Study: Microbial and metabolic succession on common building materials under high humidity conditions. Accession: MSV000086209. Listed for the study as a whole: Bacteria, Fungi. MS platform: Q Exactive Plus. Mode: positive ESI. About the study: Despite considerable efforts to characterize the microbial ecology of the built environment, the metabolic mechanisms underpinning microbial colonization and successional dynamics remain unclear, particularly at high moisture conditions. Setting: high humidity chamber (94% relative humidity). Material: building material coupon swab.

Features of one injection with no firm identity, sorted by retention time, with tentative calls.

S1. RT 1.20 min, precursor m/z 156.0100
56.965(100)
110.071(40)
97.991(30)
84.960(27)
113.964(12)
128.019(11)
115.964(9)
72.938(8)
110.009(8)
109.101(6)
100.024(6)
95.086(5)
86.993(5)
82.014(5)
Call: Precursor loses C3H6 to 113.964.

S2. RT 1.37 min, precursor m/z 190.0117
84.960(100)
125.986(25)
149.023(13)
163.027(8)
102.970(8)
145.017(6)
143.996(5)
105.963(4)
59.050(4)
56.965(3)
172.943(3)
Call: Likely calcium adduct ion: CaC3H11O5Na+.

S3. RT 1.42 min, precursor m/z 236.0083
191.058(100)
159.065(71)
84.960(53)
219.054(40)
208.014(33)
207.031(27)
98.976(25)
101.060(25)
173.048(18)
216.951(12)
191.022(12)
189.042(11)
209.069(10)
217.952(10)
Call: Precursor loses CO to 208.014.

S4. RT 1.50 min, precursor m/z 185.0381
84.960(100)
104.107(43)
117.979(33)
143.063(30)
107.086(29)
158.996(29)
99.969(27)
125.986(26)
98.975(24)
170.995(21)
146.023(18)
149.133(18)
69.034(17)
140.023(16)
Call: Low-mass fragments fit 69.034 C4H5O+.

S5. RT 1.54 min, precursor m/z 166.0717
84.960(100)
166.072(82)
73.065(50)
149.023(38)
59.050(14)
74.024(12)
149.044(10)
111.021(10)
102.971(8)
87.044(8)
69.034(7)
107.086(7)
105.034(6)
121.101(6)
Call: Best ion formula, uncertain: C6H8N5O+. The call may need more than this one scan. Much of the strong signal is not assigned to this ion.

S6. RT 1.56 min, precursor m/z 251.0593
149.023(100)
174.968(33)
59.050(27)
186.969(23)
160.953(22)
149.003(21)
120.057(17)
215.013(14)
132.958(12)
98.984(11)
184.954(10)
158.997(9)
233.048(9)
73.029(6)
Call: Low-mass fragments fit 73.029 C3H5O2+, 59.050 C3H7O+.

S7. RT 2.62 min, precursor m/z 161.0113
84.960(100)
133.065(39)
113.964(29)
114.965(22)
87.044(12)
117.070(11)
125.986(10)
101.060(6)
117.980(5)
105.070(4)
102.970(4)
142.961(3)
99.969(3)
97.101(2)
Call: Reads as inorganic or metal-containing ion.

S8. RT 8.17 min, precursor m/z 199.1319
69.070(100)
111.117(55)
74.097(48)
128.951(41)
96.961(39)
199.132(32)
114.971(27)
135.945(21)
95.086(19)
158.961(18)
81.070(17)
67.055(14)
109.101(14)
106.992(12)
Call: Composition C11H19O3+; not identified further.

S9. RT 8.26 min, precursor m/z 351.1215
291.101(100) "C19H15O3+ (loss of C2H4O2)"
351.120(45) "precursor"
319.095(32) "C20H15O4+ (loss of CH4O)"
90.023(28)
279.006(24)
295.151(20)
117.044(18)
97.065(17) "C6H9O+"
51.905(17)
Call: Best ion formula, uncertain: C21H19O5+.

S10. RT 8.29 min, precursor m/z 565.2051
323.089(100)
153.054(37) "C8H9O3+"
167.070(27) "C9H11O3+"
295.095(25) "C18H15O4+"
137.060(14) "C8H9O2+"
245.081(13) "C14H13O4+"
355.116(11) "C20H19O6+"
111.044(10) "C6H7O2+"
131.049(9) "C9H7O+"
119.048(8) "C8H7O+"
122.098(8)
324.099(8)
307.102(6) "C12H19O9+"
133.028(6) "C8H5O2+"
Call: Best ion formula, uncertain: C31H33O10+.

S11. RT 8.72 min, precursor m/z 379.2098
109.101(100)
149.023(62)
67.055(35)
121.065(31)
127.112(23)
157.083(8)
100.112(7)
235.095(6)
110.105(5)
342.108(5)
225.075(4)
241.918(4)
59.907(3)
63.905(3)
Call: Formula candidates: C21H31O6+ (71% of fragment height). If right, neutral C21H30O6, [M+H]+. Under C21H31O6+: peaks explained: 235.095 C13H15O4+, 149.023 C8H5O3+, 127.112 C8H15O+, 121.065 C8H9O+, 109.101 C8H13+, 67.055 C5H7+.

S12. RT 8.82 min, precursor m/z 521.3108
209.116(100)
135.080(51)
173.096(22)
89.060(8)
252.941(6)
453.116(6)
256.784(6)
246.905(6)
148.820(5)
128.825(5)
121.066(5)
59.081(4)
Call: Low-mass fragments fit 89.060 C4H9O2+. Formula candidates: C29H45O8+ (62% of fragment height).

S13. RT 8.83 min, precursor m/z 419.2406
109.101(100) "C8H13+"
149.023(96) "C8H5O3+"
67.055(35) "C5H7+"
108.045(28)
127.112(25) "C8H15O+"
419.236(8) "precursor"
171.138(6) "C10H19O2+"
74.097(6)
334.413(5)
228.809(5)
182.889(5)
410.240(4)
90.024(4)
76.949(4)
Call: Tentatively CC(C)(C)c1cc(CCC(=O)OCC(CO)(CO)CO)cc(C(C)(C)C)c1O (C22H36O6, [M+Na]+). This ion alone may not settle the call.

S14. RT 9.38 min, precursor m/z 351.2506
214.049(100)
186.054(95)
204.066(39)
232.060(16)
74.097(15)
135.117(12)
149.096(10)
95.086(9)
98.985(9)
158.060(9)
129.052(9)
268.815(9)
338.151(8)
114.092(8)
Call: Composition C21H35O4+; not identified further. A better scan would help confirm this. Much of the strong signal is not assigned to this ion.

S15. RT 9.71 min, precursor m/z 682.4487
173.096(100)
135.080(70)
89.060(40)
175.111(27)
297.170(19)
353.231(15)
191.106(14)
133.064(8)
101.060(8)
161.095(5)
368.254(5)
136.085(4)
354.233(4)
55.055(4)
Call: Low-mass fragments fit 101.060 C5H9O2+, 89.060 C4H9O2+.

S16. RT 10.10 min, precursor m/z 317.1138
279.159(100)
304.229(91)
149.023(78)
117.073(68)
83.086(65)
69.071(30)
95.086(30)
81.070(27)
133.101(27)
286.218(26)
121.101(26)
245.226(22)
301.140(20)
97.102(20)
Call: Best ion formula, uncertain: C16H22KO4+. Much of the strong signal is not assigned to this ion.

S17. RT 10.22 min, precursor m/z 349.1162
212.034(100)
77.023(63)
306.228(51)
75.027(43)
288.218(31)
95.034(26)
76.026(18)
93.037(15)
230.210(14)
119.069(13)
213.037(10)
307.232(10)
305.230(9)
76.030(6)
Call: Low-mass fragments fit 119.069 C5H11O3+, 77.023 C2H5O3+.

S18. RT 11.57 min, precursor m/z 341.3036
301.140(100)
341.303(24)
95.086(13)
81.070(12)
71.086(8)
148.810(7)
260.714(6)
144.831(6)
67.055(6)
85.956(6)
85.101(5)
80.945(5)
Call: Composition C21H41O3+; not identified further. Much of the strong signal is not assigned to this ion.

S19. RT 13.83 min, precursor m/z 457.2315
337.272(100) "C19H38NaO3+ (loss of C2HO4P)"
120.966(38)
338.275(22)
95.086(22) "C7H11+"
81.070(20) "C6H9+"
67.055(18) "C5H7+"
109.101(12) "C8H13+"
69.070(10) "C5H9+"
83.086(9) "C6H11+"
195.003(9) "C3H9NaO6P+"
93.070(7) "C7H9+"
359.255(7) "C21H36NaO3+ (loss of H3PO4)"
79.055(6) "C6H7+"
123.117(6) "C9H15+"
Call: Likely the lipid LPA 18:2 (C21H39O7P, [M+Na]+).

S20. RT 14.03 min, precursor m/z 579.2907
155.010(100) "C3H8O5P+"
301.140(40) "C11H26O7P+"
98.984(39) "H4O4P+"
81.070(27) "C6H9+"
67.055(26) "C5H7+"
95.085(14) "C7H11+"
337.272(12) "C21H37O3+"
109.101(11) "C8H13+"
263.238(9)
512.197(8)
276.711(8)
121.101(8) "C9H13+"
90.025(8)
107.085(7) "C8H11+"
Call: Best ion formula, uncertain: C27H48O11P+. Likely class: Glycerophospholipids.

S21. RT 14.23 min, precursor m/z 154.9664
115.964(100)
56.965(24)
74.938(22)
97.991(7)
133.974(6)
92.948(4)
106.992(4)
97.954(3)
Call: Reads as inorganic or metal-containing ion.

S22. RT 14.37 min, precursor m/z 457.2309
337.271(100) "C19H38NaO3+ (loss of C2HO4P)"
120.966(51)
95.086(22) "C7H11+"
81.070(21) "C6H9+"
338.277(15)
67.055(14) "C5H7+"
69.070(9) "C5H9+"
149.023(9) "C8H5O3+"
248.900(8)
83.086(7) "C6H11+"
121.101(6) "C9H13+"
230.889(6)
109.101(5) "C8H13+"
195.002(5) "C3H9NaO6P+"
Call: Likely the lipid LPA 18:2 (C21H39O7P, [M+Na]+).

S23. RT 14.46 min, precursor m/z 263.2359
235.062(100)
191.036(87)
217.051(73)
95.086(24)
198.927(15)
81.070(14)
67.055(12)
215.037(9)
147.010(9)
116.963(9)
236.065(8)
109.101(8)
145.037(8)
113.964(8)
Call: Best ion formula, uncertain: C18H31O+. Much of the strong signal is not assigned to this ion.
